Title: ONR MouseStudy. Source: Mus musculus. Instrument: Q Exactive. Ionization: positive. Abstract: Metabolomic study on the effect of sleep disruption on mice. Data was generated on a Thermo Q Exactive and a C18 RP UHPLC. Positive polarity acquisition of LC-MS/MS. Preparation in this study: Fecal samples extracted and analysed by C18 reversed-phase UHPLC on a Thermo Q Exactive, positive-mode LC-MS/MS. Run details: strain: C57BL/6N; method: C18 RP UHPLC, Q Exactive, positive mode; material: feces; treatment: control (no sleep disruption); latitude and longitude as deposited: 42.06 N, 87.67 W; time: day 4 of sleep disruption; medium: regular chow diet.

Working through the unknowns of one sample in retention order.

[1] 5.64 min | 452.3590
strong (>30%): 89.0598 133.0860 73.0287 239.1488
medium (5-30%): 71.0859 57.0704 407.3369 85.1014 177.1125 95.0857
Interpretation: Likely formula C23H46O7 ([M+NH4]+, ion C23H50NO7+). Class: Carboxylic acids and derivatives.
Fragment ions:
  57.0704 = C4H9+
  71.0859 = C5H11+
  73.0287 = C3H5O2+
  85.1014 = C6H13+
  89.0598 = C4H9O2+
  95.0857 = C7H11+
  133.0860 = C6H13O3+
  177.1125 = C8H17O4+
  239.1488 = C10H23O6+
  407.3369 = C22H47O6+
Ranked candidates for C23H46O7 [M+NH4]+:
  CCCCCCCCCCCCOCCOCCOCCOCCOCCOC=O (in silico) (0.09)
  C=CCCCCCCCCCOCCOCCOCCOCCOCCOCCO (0.07)
  something else (0.84)

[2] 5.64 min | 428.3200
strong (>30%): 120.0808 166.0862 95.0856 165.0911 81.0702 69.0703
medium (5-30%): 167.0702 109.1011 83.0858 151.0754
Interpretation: Tentative formulas, best first: C24H46NO3S+, score 0.58. If right, neutral C24H45NO3S, [M+H]+. Under C24H46NO3S+: peaks explained: 167.0702 C9H11O3+, 166.0862 C9H12NO2+, 165.0911 C10H13O2+, 151.0754 C9H11O2+, 120.0808 C8H10N+, 109.1011 C8H13+, 95.0856 C7H11+, 83.0858 C6H11+, 81.0702 C6H9+, 69.0703 C5H9+.

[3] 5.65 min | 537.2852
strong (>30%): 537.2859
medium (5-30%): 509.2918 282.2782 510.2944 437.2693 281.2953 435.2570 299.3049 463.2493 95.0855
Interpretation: Likely formula C33H36N4O3 ([M+H]+, ion C33H37N4O3+). A better scan would help confirm this.
Fragment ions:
  95.0855 = C7H11+
  435.2570 = C29H31N4+
  437.2693 = C29H33N4+
  463.2493 = C30H31N4O+
  509.2918 = C32H37N4O2+
  537.2859 = precursor
